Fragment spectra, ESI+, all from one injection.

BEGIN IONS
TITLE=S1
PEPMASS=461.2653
107.080 11
117.058 9
121.102 7 C9H13+
127.020 16
155.006 10
163.144 12
183.036 6
189.023 8
195.032 5
219.172 6 C15H23O+
221.064 6
237.007 7
237.130 7
238.056 9
262.207 5
265.023 9
287.125 7 C10H24O7P+
313.149 6
319.115 6
327.899 5
328.138 8
334.124 10
335.185 7
335.258 100 C21H35O3+
336.251 12
337.163 5
364.046 13
374.932 6
395.112 8
403.867 8
412.830 12
417.178 6
433.071 7
437.136 9
439.009 6
443.257 8 C23H40O6P+ (H2O lost)
END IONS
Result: Ion C23H42O7P+, likely [M+H]+ of C23H41O7P; structure open. This scan alone may not settle the call. Confidence 0.75. RT = 6.0 min.
Candidates for C23H41O7P [M+H]+, with the chance of each: CCC=CCC=CCC=CCCCCCCCC(=O)OCC(O)COP(=O)(O)OCC (0.27) | CCCCCC=CCC=CCC=CCCCCC(=O)OCC(O)COP(=O)(O)OCC (0.14) | other (0.59)

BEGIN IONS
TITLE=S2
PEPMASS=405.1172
87.079 3 C5H11O+
97.034 3
117.090 2 C6H13O2+
165.054 5 C9H9O3+
217.080 2
265.051 2
267.091 2
273.076 2 C15H13O5+
285.035 2
289.040 2
291.072 2 C11H15O9+
299.194 2
305.021 2
317.022 2
318.032 2
329.056 2
332.045 5
334.051 2
345.024 2
347.074 10 C17H15O8+ (C3H6O lost)
348.077 6
351.168 2
353.671 2
357.065 6
361.090 2 C18H17O8+ (C2H4O lost)
372.083 2
375.072 18 C18H15O9+ (C2H6 lost)
376.079 4
387.065 2
388.116 2
389.021 2
389.087 3 C19H17O9+ (CH4 lost)
390.096 6
391.082 3
403.138 5
405.117 100 C20H21O9+ precursor
END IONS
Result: Ion C20H21O9+, likely [M+H]+ of C20H20O9; structure open. Likely class: Flavonoids. Confidence 0.83. RT = 6.0 min

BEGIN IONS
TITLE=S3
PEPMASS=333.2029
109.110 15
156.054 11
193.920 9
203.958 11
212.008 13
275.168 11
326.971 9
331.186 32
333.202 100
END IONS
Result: Tentative composition C20H29O4+. This scan alone may not settle the call. RT = 6.0 min

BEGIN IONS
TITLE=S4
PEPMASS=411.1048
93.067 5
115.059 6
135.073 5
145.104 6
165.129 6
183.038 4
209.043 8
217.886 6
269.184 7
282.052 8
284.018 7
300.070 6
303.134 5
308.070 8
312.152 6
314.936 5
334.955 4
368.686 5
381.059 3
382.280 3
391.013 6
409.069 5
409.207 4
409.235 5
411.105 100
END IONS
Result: Tentative composition C20H20NaO8+. This scan alone may not settle the call. RT = 6.1 min

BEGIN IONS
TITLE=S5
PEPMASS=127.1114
75.011 8
85.063 11 C5H9O+ (C3H6 lost)
93.067 5
95.084 49 C7H11+ (CH4O lost)
96.088 7
111.116 4
127.112 100 C8H15O+ precursor
END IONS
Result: The ion is C8H15O+. Likely class: Organooxygen compounds. This scan alone may not settle the call. Confidence 0.97. RT = 6.1 min

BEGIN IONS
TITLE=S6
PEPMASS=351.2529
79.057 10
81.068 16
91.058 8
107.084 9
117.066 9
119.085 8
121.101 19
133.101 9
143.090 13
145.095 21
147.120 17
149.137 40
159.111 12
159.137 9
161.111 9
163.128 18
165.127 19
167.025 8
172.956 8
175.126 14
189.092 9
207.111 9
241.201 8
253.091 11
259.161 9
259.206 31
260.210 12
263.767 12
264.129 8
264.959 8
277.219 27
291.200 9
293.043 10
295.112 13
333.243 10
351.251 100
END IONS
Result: Tentative composition C21H35O4+. RT = 6.2 min

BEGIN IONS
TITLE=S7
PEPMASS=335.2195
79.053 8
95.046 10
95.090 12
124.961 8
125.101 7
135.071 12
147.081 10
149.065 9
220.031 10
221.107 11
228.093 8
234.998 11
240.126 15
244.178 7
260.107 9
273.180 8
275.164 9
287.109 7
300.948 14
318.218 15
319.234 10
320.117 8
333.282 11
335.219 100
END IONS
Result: Tentative composition C18H32NaO4+. This scan alone may not settle the call. RT = 6.3 min

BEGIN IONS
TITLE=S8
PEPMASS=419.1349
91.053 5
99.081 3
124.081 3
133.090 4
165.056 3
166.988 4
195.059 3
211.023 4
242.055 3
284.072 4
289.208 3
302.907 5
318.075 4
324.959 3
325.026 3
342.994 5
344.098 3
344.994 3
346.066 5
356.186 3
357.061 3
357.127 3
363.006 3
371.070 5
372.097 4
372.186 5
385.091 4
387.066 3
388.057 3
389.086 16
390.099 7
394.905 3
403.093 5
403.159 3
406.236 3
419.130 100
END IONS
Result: Tentative composition C21H23O9+. RT = 6.3 min

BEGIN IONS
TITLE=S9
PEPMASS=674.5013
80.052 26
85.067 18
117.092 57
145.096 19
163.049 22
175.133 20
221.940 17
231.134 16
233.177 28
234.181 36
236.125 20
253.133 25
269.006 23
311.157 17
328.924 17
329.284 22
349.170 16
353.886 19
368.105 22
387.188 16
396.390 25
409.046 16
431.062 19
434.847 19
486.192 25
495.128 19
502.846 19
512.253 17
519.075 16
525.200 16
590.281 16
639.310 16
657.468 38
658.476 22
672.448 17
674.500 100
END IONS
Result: Tentative composition C33H72NO12+. Another ion of the same compound would help confirm this. RT = 6.4 min

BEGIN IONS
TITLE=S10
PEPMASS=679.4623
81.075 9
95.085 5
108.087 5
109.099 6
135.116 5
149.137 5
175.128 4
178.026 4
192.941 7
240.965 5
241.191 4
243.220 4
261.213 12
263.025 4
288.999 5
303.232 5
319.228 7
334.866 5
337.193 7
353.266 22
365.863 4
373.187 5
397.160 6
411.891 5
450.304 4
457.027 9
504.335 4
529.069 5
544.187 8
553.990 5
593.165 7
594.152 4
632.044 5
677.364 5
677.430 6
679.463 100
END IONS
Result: Tentative composition C33H68NaO12+. Another ion of the same compound would help confirm this. RT = 6.4 min

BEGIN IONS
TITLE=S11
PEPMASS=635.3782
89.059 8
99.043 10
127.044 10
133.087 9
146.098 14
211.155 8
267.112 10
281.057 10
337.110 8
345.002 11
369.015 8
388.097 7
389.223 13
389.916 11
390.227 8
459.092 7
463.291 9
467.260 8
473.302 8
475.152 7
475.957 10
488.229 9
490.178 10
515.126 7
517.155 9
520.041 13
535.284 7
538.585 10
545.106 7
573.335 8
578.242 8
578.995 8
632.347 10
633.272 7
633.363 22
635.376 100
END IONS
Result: Tentative composition C35H51N6O3S+. The call may need more than this one scan. RT = 6.4 min

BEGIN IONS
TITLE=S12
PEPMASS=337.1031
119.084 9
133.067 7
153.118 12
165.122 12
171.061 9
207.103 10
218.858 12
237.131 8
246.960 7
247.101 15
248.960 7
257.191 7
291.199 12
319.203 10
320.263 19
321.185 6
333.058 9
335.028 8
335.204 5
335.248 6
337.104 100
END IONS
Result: Tentative composition C18H18NaO5+. Another ion of the same compound would help confirm this. RT = 6.4 min

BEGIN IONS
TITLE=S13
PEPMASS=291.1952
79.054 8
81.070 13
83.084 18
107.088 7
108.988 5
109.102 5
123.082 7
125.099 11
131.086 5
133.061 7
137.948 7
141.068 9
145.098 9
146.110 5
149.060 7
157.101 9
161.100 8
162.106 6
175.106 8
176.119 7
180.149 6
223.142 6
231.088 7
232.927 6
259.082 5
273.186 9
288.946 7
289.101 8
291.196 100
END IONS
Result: The ion is C18H27O3+. RT = 6.5 min

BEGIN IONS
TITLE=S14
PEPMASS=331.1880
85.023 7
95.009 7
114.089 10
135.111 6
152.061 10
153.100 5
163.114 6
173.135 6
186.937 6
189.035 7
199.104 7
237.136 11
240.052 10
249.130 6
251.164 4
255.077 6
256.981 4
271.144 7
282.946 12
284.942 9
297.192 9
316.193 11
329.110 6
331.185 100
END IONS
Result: Tentative composition C18H28NaO4+. Another ion of the same compound would help confirm this. RT = 6.5 min

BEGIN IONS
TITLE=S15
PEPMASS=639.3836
178.993 8 C6H4NaO5+
243.126 7
256.162 4
257.174 8
271.153 5
274.188 6
287.899 5
291.205 11
292.193 6
310.145 6
331.187 100
331.767 5
332.191 40
332.227 8
335.195 5 C21H28NaO2+
365.163 7
366.165 6
367.238 4
394.296 6
395.244 6 C22H35O6+
422.882 6
423.676 6
434.422 10
449.283 5 C24H42NaO6+
455.269 6
463.015 4
469.526 4
481.710 6
508.714 5
523.223 5
529.077 5
620.018 5
635.415 5
636.368 18
637.237 4
637.366 5
END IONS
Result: Tentative composition C36H56NaO8+. Confidence 0.69. RT = 6.5 min

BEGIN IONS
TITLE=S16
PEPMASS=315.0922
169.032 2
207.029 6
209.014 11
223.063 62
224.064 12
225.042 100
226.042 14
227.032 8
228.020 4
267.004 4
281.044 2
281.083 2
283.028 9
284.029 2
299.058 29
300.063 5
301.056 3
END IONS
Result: Reads as siloxane background ion. Confidence 0.95. RT = 6.6 min

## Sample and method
Source: Citrus sinensis
Mass spectrometer: maXis 4G
Material: leaf
Extract: ethanol (100%)
Project: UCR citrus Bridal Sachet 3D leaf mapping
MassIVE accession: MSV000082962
